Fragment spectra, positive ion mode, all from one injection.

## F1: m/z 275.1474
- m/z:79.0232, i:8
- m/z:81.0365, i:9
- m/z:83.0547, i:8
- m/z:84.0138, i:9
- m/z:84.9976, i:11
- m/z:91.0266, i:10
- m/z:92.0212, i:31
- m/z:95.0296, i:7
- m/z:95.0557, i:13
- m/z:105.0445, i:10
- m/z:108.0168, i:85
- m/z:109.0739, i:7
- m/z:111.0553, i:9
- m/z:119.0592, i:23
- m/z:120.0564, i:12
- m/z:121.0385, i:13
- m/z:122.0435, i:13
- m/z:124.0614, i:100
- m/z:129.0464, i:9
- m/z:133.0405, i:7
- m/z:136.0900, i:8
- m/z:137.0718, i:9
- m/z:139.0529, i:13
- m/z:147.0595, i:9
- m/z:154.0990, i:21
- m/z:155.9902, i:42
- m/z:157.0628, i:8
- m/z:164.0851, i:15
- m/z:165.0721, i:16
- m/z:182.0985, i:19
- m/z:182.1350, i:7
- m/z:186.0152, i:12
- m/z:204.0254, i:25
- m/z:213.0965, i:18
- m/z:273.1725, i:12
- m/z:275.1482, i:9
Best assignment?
Low-mass fragments fit 111.0553 C5H7N2O+, 105.0445 C6H5N2+. No confident formula. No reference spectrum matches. Retention time: 2.6 min.

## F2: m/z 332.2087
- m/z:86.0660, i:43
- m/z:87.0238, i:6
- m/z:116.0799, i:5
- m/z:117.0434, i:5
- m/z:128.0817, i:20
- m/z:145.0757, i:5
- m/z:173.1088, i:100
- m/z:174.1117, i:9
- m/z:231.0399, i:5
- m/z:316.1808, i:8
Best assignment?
Low-mass fragments fit 145.0757 C9H9N2+, 128.0817 C5H10N3O+. No confident formula. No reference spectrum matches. Retention time: 2.8 min.

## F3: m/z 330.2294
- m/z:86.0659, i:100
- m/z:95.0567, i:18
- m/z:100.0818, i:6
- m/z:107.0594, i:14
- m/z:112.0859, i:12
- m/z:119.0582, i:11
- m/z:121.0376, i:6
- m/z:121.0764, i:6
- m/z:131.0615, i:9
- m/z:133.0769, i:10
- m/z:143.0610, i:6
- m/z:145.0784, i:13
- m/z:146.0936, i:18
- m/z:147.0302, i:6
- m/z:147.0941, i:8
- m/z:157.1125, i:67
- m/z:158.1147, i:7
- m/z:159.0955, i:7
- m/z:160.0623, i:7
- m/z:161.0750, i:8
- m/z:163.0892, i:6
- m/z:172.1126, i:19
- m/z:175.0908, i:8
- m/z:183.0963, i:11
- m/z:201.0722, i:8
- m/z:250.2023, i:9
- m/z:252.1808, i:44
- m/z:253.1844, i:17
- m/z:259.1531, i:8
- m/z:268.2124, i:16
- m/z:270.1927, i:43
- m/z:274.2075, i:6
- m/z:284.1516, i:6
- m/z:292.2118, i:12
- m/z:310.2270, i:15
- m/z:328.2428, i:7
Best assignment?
Precursor loses C6H6 to 252.1808. Low-mass fragments fit 121.0764 C7H9N2+. No confident formula. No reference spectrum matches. Retention time: 3.2 min.

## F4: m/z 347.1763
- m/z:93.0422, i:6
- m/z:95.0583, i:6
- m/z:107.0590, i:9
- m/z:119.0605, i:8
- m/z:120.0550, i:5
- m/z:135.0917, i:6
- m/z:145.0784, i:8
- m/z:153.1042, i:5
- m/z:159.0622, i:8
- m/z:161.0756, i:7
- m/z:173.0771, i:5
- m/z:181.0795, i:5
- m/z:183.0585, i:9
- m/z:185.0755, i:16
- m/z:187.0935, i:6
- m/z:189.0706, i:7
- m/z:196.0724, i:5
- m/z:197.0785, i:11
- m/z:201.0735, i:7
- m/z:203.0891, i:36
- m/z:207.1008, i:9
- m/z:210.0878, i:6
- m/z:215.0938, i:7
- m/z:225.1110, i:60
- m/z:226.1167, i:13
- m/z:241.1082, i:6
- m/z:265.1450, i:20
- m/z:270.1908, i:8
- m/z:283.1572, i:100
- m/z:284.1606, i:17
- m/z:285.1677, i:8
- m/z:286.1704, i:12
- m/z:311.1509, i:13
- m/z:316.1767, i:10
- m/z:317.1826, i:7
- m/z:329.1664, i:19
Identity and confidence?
Ion formula probably C22H23N2O2+. Another ion of the same compound would help confirm this. Retention time: 3.2 min.

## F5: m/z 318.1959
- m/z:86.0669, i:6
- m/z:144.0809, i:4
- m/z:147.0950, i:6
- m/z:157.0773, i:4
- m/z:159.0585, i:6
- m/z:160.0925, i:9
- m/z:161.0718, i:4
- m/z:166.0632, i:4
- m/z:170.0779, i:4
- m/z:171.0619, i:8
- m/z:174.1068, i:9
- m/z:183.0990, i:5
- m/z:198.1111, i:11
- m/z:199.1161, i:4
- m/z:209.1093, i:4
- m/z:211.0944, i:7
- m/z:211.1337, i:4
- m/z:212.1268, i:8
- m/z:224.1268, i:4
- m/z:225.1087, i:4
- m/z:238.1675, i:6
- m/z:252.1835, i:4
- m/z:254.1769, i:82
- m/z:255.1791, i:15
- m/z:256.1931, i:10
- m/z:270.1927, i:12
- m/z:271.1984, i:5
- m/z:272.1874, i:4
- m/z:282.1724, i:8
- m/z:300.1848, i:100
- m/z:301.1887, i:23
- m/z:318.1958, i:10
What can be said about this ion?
Precursor loses H2O to 300.1848, CH4S to 270.1927. No confident formula. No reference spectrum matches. Retention time: 3.2 min.

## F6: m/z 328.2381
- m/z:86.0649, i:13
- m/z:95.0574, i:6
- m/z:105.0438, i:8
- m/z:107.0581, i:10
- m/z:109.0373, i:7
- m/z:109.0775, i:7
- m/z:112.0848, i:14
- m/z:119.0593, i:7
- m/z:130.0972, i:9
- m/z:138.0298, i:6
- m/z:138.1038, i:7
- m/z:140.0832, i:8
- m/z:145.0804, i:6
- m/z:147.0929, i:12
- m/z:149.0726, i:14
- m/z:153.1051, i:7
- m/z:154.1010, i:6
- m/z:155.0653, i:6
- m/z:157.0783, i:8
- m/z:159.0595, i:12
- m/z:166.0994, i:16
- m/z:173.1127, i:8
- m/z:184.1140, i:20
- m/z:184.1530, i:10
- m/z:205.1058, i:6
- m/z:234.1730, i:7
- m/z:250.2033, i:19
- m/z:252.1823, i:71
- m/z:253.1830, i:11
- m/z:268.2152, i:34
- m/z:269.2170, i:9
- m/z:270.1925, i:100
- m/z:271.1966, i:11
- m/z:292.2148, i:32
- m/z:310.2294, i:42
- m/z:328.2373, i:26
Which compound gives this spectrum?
Precursor loses C2H4O2 to 268.2152. Low-mass fragments fit 130.0972 C5H12N3O+. No confident formula. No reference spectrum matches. Retention time: 3.2 min.

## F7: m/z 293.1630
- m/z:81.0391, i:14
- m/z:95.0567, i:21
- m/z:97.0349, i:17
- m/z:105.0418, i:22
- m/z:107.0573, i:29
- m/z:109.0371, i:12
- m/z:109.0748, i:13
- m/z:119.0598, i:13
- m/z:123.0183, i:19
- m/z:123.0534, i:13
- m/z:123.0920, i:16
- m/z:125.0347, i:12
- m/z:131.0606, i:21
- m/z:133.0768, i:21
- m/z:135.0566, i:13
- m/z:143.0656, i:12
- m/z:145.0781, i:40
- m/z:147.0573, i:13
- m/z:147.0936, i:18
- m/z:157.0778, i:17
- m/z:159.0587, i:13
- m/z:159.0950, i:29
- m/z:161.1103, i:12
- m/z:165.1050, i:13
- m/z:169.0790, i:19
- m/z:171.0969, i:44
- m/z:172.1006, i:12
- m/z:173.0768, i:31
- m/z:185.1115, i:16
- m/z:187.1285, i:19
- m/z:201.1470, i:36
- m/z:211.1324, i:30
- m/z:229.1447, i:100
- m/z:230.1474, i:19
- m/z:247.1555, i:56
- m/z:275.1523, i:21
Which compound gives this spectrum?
Precursor loses H2O to 275.1523. Low-mass fragments fit 131.0606 C8H7N2+, 125.0347 C5H5N2O2+, 123.0920 C7H11N2+. No confident formula. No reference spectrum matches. Retention time: 3.6 min.

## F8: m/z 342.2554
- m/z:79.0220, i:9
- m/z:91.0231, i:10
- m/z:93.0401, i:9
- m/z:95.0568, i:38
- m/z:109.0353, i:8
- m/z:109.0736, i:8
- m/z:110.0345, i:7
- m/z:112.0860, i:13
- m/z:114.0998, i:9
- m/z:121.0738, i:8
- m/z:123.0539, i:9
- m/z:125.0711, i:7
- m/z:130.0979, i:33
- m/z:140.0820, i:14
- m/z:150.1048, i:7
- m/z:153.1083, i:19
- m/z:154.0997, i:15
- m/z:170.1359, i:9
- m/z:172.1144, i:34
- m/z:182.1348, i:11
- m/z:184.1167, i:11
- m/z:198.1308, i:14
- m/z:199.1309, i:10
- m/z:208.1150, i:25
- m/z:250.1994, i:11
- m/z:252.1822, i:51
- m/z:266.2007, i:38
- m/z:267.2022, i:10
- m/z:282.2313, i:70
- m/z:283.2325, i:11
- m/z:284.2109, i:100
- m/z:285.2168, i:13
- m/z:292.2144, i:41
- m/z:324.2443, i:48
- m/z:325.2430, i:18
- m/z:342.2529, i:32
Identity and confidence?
Precursor loses H2O to 324.2443. Low-mass fragments fit 140.0820 C6H10N3O+, 130.0979 C5H12N3O+, 125.0711 C6H9N2O+, 110.0345 C4H4N3O+. No confident formula. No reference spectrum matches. Retention time: 3.6 min.

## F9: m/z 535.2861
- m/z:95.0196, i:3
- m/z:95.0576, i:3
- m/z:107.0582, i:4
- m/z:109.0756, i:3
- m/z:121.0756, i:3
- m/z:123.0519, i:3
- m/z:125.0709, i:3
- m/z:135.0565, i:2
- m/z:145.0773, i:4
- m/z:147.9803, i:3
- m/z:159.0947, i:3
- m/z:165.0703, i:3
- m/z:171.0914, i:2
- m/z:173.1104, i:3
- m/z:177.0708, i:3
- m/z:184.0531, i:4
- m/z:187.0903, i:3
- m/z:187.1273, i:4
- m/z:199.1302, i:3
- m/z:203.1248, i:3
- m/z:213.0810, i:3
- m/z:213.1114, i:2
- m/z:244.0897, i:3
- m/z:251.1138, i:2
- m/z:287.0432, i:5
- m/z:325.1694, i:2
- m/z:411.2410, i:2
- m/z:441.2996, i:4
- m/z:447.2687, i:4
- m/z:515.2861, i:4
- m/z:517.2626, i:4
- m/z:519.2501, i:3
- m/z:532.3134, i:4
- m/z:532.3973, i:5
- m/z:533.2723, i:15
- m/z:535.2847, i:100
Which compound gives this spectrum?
Low-mass fragments fit 171.0914 C11H11N2+, 165.0703 C13H9+, 125.0709 C6H9N2O+, 121.0756 C7H9N2+, 109.0756 C6H9N2+. No confident formula. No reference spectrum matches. Retention time: 3.6 min.

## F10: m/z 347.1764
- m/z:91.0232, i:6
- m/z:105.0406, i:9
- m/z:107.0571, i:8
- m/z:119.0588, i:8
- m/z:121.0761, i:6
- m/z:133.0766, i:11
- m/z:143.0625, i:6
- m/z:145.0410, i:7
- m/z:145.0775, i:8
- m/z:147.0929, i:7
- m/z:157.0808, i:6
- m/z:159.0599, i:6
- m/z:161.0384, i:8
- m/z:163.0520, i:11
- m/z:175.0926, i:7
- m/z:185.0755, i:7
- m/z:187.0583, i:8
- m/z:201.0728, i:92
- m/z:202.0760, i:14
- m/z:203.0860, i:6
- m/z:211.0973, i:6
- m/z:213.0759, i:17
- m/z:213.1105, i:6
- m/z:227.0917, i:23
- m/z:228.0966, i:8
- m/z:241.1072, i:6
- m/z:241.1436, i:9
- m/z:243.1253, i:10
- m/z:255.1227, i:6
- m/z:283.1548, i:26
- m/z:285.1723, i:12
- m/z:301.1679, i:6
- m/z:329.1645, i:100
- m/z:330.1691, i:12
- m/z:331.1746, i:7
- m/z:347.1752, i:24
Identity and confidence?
Precursor loses H2O to 329.1645. Low-mass fragments fit 121.0761 C7H9N2+. No confident formula. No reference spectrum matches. Retention time: 3.9 min.

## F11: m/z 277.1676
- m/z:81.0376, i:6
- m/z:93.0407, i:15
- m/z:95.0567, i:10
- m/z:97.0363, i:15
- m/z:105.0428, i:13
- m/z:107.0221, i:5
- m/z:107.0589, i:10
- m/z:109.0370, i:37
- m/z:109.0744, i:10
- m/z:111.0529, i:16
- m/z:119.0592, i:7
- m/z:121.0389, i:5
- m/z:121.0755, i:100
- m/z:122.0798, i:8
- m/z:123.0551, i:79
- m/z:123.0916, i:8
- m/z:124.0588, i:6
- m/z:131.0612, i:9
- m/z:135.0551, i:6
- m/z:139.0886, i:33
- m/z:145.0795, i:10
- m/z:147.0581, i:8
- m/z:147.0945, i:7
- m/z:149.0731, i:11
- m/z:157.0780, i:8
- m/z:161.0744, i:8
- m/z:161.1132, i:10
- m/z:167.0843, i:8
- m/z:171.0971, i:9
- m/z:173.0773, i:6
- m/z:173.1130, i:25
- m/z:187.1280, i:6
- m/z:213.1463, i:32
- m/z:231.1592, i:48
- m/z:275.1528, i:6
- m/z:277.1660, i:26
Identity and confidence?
Low-mass fragments fit 123.0916 C7H11N2+, 123.0551 C6H7N2O+, 121.0755 C7H9N2+. No confident formula. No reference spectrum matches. Retention time: 4.0 min.

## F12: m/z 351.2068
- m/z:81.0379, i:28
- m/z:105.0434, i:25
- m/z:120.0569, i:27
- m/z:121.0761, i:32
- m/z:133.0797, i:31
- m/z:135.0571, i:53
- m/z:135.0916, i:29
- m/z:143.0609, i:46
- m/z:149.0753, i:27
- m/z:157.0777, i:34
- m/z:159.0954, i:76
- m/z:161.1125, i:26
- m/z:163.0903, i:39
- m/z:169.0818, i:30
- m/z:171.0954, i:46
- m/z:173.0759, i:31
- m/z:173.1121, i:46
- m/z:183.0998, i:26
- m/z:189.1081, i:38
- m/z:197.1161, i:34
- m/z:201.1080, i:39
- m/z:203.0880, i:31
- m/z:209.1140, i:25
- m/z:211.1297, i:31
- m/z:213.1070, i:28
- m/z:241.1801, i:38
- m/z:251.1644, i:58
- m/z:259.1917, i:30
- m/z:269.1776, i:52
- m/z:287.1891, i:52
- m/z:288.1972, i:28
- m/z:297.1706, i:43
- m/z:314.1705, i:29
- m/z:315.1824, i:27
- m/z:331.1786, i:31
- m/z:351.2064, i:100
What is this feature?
Ion formula probably C22H27N2O2+. This scan alone may not settle the call. Much of the strong signal is not assigned to this ion. Retention time: 4.0 min.

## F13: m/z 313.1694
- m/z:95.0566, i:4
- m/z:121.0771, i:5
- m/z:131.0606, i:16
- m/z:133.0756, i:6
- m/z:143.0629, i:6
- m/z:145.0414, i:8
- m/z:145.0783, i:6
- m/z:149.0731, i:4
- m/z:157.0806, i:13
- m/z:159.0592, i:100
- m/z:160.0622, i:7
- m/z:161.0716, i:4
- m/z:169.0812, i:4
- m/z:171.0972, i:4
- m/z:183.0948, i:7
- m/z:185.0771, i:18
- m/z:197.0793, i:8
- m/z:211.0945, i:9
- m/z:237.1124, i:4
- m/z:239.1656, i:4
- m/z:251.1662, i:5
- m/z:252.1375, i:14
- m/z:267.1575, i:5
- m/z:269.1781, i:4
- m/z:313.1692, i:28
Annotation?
Low-mass fragments fit 133.0756 C8H9N2+, 131.0606 C8H7N2+. No confident formula. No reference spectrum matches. Retention time: 4.0 min.

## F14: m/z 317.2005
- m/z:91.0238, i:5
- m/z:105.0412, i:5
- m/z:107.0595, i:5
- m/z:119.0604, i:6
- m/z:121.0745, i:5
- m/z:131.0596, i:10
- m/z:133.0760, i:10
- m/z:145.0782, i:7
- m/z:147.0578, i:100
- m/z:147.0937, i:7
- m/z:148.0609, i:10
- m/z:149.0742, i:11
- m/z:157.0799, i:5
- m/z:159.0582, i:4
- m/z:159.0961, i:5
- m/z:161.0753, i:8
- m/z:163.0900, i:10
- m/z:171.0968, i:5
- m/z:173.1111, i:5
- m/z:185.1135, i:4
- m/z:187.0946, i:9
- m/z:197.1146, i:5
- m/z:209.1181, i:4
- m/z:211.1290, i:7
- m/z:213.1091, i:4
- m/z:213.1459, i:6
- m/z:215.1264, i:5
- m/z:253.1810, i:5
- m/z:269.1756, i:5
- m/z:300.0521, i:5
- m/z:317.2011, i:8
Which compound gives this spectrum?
Low-mass fragments fit 133.0760 C8H9N2+, 119.0604 C7H7N2+. No confident formula. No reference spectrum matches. Retention time: 4.1 min.

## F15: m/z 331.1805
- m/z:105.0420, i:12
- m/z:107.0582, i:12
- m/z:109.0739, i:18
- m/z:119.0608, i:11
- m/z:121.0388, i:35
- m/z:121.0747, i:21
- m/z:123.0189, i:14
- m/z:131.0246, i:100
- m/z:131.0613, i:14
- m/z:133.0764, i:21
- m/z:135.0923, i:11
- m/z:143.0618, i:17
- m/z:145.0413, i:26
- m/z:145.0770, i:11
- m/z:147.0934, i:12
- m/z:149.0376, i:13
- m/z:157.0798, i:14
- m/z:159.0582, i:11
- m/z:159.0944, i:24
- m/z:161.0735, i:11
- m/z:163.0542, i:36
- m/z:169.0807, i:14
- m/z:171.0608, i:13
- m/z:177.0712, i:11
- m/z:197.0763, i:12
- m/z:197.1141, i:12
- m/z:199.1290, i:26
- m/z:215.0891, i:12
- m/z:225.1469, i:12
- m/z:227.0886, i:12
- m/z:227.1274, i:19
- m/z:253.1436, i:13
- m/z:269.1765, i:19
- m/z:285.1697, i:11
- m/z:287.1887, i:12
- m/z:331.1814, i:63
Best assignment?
Low-mass fragments fit 133.0764 C8H9N2+, 123.0189 C5H3N2O2+, 119.0608 C7H7N2+. No confident formula. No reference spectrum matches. Retention time: 4.3 min.

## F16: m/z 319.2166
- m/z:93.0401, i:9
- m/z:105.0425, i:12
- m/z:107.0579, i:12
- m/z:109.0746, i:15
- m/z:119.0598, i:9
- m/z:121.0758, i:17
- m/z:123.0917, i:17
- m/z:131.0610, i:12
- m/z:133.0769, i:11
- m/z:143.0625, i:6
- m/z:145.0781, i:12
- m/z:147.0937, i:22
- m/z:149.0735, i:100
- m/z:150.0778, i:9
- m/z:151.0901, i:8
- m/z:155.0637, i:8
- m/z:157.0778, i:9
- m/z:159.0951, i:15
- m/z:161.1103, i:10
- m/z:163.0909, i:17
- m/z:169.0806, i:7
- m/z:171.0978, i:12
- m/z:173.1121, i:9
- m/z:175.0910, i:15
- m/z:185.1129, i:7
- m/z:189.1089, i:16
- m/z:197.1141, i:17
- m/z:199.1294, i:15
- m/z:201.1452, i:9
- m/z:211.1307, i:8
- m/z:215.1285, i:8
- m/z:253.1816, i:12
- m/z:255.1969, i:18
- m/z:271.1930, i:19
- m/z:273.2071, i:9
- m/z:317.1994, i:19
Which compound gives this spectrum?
Low-mass fragments fit 123.0917 C7H11N2+, 121.0758 C7H9N2+. No confident formula. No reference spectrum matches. Retention time: 4.3 min.

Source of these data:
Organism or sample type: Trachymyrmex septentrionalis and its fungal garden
MS platform: impact HD
Sample: material: fungus garden; extract: dichloromethane:methanol 2:1; latitude and longitude as deposited: 34.59 N, 78.45 W
Study: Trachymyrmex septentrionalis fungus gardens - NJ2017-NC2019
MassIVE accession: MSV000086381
